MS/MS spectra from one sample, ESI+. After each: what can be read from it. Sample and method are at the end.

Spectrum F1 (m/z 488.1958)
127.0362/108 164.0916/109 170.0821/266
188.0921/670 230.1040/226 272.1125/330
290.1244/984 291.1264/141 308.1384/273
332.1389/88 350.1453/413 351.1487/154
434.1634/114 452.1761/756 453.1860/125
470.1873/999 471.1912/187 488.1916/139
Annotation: Mass differences fit H2O to 470.1873, 2 H2O to 452.1761, 3 H2O to 434.1634, C12H20O10 to 164.0916. Retention 13 s.

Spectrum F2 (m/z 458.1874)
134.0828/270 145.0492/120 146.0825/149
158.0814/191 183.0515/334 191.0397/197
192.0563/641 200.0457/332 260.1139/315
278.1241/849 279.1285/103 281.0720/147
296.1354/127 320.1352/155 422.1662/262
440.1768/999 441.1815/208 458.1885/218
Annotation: Ion formula probably C17H32NO13+. Retention 14 s.
Peak assignments: 134.0828: C5H12NO3+ | 146.0825: C6H12NO3+ | 158.0814: C7H12NO3+ | 183.0515: C5H11O7+ | 260.1139: C11H18NO6+ | 278.1241: C11H20NO7+ | 296.1354: C11H22NO8+ | 320.1352: C13H22NO8+ | 422.1662: C17H28NO11+ | 440.1768: C17H30NO12+ | 458.1885: precursor

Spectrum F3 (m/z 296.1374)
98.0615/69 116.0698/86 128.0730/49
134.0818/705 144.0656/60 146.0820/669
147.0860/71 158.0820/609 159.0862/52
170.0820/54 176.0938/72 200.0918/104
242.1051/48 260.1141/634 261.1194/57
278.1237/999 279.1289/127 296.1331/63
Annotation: Fragments with one fitting formula: 146.0820 C6H12NO3+, 134.0818 C5H12NO3+, 98.0615 C5H8NO+. Retention 14 s.

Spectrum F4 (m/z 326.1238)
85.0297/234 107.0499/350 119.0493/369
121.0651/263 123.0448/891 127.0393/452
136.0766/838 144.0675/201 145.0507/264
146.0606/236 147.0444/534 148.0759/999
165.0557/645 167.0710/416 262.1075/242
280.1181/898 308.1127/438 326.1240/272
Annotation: [M+H-H2O]+ of C15H21NO8; probably N-Fructosyl tyrosine, O=C(O)C(Cc1ccc(O)cc1)NCC1(O)OC(CO)C(O)C1O or a near isomer. Class: Carboxylic acids and derivatives. Retention 20 s.
Peak assignments: 85.0297: C4H5O2+ | 107.0499: C7H7O+ | 119.0493: C8H7O+ | 121.0651: C8H9O+ | 123.0448: C7H7O2+ | 127.0393: C6H7O3+ | 136.0766: C8H10NO+ | 144.0675: C6H10NO3+ | 145.0507: C6H9O4+ | 146.0606: C9H8NO+ | 147.0444: C9H7O2+ | 148.0759: C9H10NO+ | 165.0557: C9H9O3+ | 167.0710: C9H11O3+ | 262.1075: C14H16NO4+ | 280.1181: C14H18NO5+ | 308.1127: C15H18NO6+ | 326.1240: precursor
Ranked candidates for C15H21NO8 [M+H-H2O]+: N-Fructosyl tyrosine, O=C(O)C(Cc1ccc(O)cc1)NCC1(O)OC(CO)C(O)C1O, p=24% | N-(1-deoxy-fructopyranos-1-yl)-tyrosine betaine, O=C(O)C(Cc1ccc(O)cc1)NCC1(O)OCC(O)C(O)C1O, p=12% | O=C(O)C(Cc1ccc(O)cc1)NCC(=O)C(O)C(O)C(O)CO, p=8% | O=C(O)C(Cc1ccc(O)cc1)NC1(CO)OC(CO)C(O)C1O, p=7% | other, p=49%

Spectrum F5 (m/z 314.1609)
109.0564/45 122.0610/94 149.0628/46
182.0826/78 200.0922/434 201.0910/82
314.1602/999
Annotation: Ion formula probably C15H24NO6+. This scan alone may not settle the call. Retention 72 s.
Peak assignments: 122.0610: C7H8NO+ | 182.0826: C9H12NO3+ | 200.0922: C9H14NO4+ | 201.0910: C13H13O2+ | 314.1602: precursor

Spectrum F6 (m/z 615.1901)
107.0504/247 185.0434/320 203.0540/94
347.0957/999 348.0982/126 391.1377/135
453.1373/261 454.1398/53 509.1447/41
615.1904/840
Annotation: Mass differences fit C6H10O5 to 453.1373. Fragments with one fitting formula: 107.0504 C7H7O+. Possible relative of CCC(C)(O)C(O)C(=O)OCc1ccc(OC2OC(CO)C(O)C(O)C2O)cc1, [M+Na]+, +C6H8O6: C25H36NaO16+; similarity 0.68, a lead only. Retention 171 s.

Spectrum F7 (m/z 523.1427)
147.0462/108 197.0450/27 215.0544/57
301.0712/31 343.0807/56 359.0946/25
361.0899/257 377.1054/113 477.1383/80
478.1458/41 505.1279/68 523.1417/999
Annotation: Likely formula C22H28O13 ([M+Na]+, ion C22H28NaO13+). Retention 184 s.
Peak assignments: 147.0462: C9H7O2+ | 197.0450: C9H9O5+ | 215.0544: C7H12NaO6+ | 343.0807: C16H16NaO7+ | 361.0899: C16H18NaO8+ | 377.1054: C13H22NaO11+ | 477.1383: C21H26NaO11+ | 478.1458: C21H27NaO11+• | 523.1417: precursor

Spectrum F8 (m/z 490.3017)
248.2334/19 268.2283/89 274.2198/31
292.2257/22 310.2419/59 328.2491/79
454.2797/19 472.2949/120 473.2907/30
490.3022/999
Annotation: Ion formula probably C24H44NO9+. Retention 205 s.
Peak assignments: 268.2283: C16H30NO2+ | 310.2419: C18H32NO3+ | 328.2491: C18H34NO4+ | 454.2797: C24H40NO7+ | 472.2949: C24H42NO8+ | 490.3022: precursor

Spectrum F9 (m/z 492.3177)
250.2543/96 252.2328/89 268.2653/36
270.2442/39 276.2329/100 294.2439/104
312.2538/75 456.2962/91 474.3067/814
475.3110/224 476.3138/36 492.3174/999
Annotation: Mass differences fit H2O to 474.3067, 2 H2O to 456.2962. Retention 217 s.

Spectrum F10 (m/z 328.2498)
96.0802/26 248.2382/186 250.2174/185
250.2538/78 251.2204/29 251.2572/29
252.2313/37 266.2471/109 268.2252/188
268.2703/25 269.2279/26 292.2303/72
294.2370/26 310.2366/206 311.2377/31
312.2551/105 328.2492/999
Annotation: Ion formula probably C18H34NO4+. Retention 231 s.

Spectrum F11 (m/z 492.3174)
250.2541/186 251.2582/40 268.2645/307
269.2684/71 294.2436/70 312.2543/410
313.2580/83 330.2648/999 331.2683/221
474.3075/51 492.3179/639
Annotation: Likely formula C24H45NO9 ([M+H]+, ion C24H46NO9+). Class: Fatty Acyls. Retention 238 s.
Peak assignments: 250.2541: C17H32N+ | 268.2645: C17H34NO+ | 294.2436: C18H32NO2+ | 312.2543: C18H34NO3+ | 330.2648: C18H36NO4+ | 474.3075: C24H44NO8+ | 492.3179: precursor

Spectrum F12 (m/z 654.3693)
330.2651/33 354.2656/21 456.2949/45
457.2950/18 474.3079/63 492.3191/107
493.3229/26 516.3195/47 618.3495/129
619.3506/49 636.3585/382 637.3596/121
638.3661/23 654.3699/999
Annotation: Mass differences fit H2O to 636.3585, 2 H2O to 618.3495, C6H10O5 to 492.3191, C6H12O6 to 474.3079. Retention 238 s.

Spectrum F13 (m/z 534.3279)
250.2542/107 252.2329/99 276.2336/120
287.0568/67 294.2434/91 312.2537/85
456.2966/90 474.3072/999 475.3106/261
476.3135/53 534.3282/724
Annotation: Likely formula C25H45N5O6 ([M+Na]+, ion C25H45N5NaO6+). This ion alone may not settle the call. Retention 249 s.
Peak assignments: 250.2542: C17H32N+ | 456.2966: C23H39N5NaO3+ | 474.3072: C23H41N5NaO4+ | 534.3282: precursor

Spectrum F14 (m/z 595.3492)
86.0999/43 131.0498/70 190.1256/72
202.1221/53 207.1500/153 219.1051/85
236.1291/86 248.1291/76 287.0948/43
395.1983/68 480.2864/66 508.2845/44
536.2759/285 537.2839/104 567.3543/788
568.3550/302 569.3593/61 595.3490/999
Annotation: Ion formula probably C33H47N4O6+. Retention 271 s.
Peak assignments: 131.0498: C9H7O+ | 207.1500: C12H19N2O+ | 219.1051: C16H13N+• | 236.1291: C13H18NO3+ | 248.1291: C14H18NO3+ | 395.1983: C23H27N2O4+ | 480.2864: C28H38N3O4+ | 508.2845: C29H38N3O5+ | 536.2759: C30H38N3O6+ | 537.2839: C30H39N3O6+• | 567.3543: C32H47N4O5+ | 595.3490: precursor

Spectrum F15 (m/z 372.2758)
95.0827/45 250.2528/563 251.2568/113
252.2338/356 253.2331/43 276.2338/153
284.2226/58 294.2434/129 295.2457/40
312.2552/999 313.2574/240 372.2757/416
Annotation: Likely formula C20H37NO5 ([M+H]+, ion C20H38NO5+). Retention 276 s.
Peak assignments: 250.2528: C17H32N+ | 252.2338: C16H30NO+ | 276.2338: C18H30NO+ | 284.2226: C16H30NO3+ | 294.2434: C18H32NO2+ | 312.2552: C18H34NO3+ | 372.2757: precursor
Ranked candidates for C20H37NO5 [M+H]+: CC1NC(CC(CC=O)CCCCCCCC(O)CC(=O)O)CCC1O, p=6% | CC(=O)OC1CCC(CCCCCCCCCC(O)CC(=O)O)NC1C (in silico), p=5% | other, p=89%

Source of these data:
Source given for the study: food metagenome
Mass spectrometer: maXis
Material: food and beverage
Extract: ethanol
Method: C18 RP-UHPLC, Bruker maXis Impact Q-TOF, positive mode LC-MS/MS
Title: Global Foodomics dataset 3500
Accession: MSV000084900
